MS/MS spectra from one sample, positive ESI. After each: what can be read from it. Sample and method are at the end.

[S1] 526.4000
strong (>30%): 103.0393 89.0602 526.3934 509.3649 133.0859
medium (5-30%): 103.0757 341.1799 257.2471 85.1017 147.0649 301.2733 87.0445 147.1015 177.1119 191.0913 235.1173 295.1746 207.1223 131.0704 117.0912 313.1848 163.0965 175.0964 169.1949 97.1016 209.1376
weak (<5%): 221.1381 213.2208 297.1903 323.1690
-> Low-mass fragments fit 169.1949 C12H25+, 147.1015 C7H15O3+, 133.0859 C6H13O3+, 131.0704 C6H11O3+, 117.0912 C6H13O2+, 103.0757 C5H11O2+, 103.0393 C4H7O3+, 97.1016 C7H13+, 89.0602 C4H9O2+, 87.0445 C4H7O2+, 85.1017 C6H13+. Commonly read as 133.0859 (polyethylene glycol unit), 89.0602 (polyethylene glycol unit), though other structures fit. No confident formula. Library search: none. Observed at 441 s.

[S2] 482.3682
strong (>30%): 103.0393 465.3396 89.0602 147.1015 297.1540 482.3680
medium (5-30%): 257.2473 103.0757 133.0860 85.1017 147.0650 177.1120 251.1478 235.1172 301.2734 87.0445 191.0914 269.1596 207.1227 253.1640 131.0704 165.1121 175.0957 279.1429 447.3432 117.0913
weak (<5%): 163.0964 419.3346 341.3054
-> Low-mass fragments fit 147.1015 C7H15O3+, 133.0860 C6H13O3+, 131.0704 C6H11O3+, 117.0913 C6H13O2+, 103.0757 C5H11O2+, 103.0393 C4H7O3+, 89.0602 C4H9O2+, 87.0445 C4H7O2+, 85.1017 C6H13+. Commonly read as 133.0860 (polyethylene glycol unit), 89.0602 (polyethylene glycol unit), though other structures fit. No confident formula. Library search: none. Observed at 442 s.

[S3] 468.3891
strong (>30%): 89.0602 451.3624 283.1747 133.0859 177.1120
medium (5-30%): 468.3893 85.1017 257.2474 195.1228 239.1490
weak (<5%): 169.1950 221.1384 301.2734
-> Low-mass fragments fit 133.0859 C6H13O3+, 89.0602 C4H9O2+, 85.1017 C6H13+. Commonly read as 133.0859 (polyethylene glycol unit), 89.0602 (polyethylene glycol unit), though other structures fit. No confident formula. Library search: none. Observed at 442 s.

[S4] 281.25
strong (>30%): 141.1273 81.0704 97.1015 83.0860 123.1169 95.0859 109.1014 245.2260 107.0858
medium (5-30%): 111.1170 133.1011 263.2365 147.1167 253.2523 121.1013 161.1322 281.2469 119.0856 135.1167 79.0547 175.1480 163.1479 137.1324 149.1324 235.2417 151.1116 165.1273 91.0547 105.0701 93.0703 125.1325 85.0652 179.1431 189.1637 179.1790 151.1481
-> The ion at 141.1273 would be the monomer if this is a proton-bound dimer. Low-mass fragments fit 83.0860 C6H11+, 81.0704 C6H9+, 79.0547 C6H7+. No confident formula. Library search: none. Observed at 442 s.

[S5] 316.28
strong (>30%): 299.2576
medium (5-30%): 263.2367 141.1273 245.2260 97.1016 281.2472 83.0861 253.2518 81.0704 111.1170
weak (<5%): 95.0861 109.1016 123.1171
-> Low-mass fragments fit 111.1170 C8H15+, 97.1016 C7H13+, 83.0861 C6H11+, 81.0704 C6H9+. No confident formula. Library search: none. Observed at 442 s.

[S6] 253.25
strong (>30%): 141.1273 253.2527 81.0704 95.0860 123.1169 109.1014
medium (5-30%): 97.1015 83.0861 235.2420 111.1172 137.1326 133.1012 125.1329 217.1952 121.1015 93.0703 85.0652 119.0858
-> No confident formula. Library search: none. Observed at 443 s.

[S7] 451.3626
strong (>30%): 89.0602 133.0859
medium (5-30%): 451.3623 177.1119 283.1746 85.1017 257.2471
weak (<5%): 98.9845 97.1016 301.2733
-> Low-mass fragments fit 133.0859 C6H13O3+, 89.0602 C4H9O2+, 85.1017 C6H13+. Commonly read as 133.0859 (polyethylene glycol unit), 89.0602 (polyethylene glycol unit), though other structures fit. No confident formula. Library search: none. Observed at 444 s.

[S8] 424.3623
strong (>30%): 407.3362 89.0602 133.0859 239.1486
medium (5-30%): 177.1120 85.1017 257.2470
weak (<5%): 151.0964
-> Low-mass fragments fit 133.0859 C6H13O3+, 89.0602 C4H9O2+, 85.1017 C6H13+. Commonly read as 133.0859 (polyethylene glycol unit), 89.0602 (polyethylene glycol unit), though other structures fit. No confident formula. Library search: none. Observed at 444 s.

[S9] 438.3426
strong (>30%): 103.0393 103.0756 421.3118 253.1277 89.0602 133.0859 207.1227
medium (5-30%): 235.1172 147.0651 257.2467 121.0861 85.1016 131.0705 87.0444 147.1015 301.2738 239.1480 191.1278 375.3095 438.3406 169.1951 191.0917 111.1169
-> Low-mass fragments fit 169.1951 C12H25+, 147.1015 C7H15O3+, 133.0859 C6H13O3+, 131.0705 C6H11O3+, 121.0861 C5H13O3+, 111.1169 C8H15+, 103.0756 C5H11O2+, 103.0393 C4H7O3+, 89.0602 C4H9O2+, 87.0444 C4H7O2+, 85.1016 C6H13+. Commonly read as 133.0859 (polyethylene glycol unit), 89.0602 (polyethylene glycol unit), though other structures fit. No confident formula. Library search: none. Observed at 444 s.

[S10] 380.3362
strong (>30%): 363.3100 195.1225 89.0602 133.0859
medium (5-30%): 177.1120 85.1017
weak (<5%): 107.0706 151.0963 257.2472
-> Low-mass fragments fit 133.0859 C6H13O3+, 89.0602 C4H9O2+, 85.1017 C6H13+. Commonly read as 133.0859 (polyethylene glycol unit), 89.0602 (polyethylene glycol unit), though other structures fit. No confident formula. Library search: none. Observed at 445 s.

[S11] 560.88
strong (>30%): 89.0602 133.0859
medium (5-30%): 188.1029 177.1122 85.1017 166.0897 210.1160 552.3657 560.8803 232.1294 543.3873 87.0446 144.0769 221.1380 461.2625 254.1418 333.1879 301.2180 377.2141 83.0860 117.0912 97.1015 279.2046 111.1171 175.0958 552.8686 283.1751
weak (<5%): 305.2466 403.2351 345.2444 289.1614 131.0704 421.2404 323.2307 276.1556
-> Low-mass fragments fit 144.0769 C5H10N3O2+, 133.0859 C6H13O3+, 117.0912 C6H13O2+, 111.1171 C8H15+, 97.1015 C7H13+, 89.0602 C4H9O2+, 87.0446 C4H7O2+, 85.1017 C6H13+, 83.0860 C6H11+. Commonly read as 133.0859 (polyethylene glycol unit), 89.0602 (polyethylene glycol unit), though other structures fit. No confident formula. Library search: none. Observed at 446 s.

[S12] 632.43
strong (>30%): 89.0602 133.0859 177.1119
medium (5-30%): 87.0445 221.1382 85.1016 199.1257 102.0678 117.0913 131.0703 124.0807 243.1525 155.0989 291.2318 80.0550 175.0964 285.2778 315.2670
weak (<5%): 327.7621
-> Low-mass fragments fit 133.0859 C6H13O3+, 131.0703 C6H11O3+, 117.0913 C6H13O2+, 89.0602 C4H9O2+, 87.0445 C4H7O2+, 85.1016 C6H13+. Commonly read as 133.0859 (polyethylene glycol unit), 89.0602 (polyethylene glycol unit), though other structures fit. No confident formula. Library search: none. Observed at 447 s.

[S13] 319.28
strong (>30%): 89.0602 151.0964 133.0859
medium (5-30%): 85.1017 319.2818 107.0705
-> Low-mass fragments fit 107.0705 C4H11O3+, 89.0602 C4H9O2+, 85.1017 C6H13+. Commonly read as 89.0602 (polyethylene glycol unit), though other structures fit. No confident formula. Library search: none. Observed at 447 s.

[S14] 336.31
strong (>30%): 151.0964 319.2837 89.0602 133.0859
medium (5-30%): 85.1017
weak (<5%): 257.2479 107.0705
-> Low-mass fragments fit 133.0859 C6H13O3+, 89.0602 C4H9O2+, 85.1017 C6H13+. Commonly read as 133.0859 (polyethylene glycol unit), 89.0602 (polyethylene glycol unit), though other structures fit. No confident formula. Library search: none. Observed at 447 s.

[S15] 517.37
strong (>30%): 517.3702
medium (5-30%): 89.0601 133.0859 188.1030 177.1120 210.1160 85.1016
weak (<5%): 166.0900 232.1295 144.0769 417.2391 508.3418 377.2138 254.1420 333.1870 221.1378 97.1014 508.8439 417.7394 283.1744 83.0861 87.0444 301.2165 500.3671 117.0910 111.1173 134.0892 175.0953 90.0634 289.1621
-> Low-mass fragments fit 133.0859 C6H13O3+, 117.0910 C6H13O2+, 111.1173 C8H15+, 97.1014 C7H13+, 89.0601 C4H9O2+, 87.0444 C4H7O2+, 85.1016 C6H13+, 83.0861 C6H11+. Commonly read as 133.0859 (polyethylene glycol unit), 89.0601 (polyethylene glycol unit), though other structures fit. No confident formula. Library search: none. Observed at 448 s.

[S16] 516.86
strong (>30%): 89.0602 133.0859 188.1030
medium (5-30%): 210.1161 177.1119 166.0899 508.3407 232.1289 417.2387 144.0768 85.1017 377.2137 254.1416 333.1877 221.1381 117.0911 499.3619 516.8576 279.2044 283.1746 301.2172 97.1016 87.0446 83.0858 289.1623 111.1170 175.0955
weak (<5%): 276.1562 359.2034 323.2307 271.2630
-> Low-mass fragments fit 144.0768 C5H10N3O2+, 133.0859 C6H13O3+, 117.0911 C6H13O2+, 111.1170 C8H15+, 97.1016 C7H13+, 89.0602 C4H9O2+, 87.0446 C4H7O2+, 85.1017 C6H13+, 83.0858 C6H11+. Commonly read as 133.0859 (polyethylene glycol unit), 89.0602 (polyethylene glycol unit), though other structures fit. No confident formula. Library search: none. Observed at 448 s.

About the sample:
Sample origin: Homo sapiens
Mass spectrometer: Q Exactive
Study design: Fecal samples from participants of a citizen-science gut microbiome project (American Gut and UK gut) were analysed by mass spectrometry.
Sample metadata: material: feces; method: Q Exactive
Study: AMG SeedGrant
Keywords: fecal, American gut, uk gut
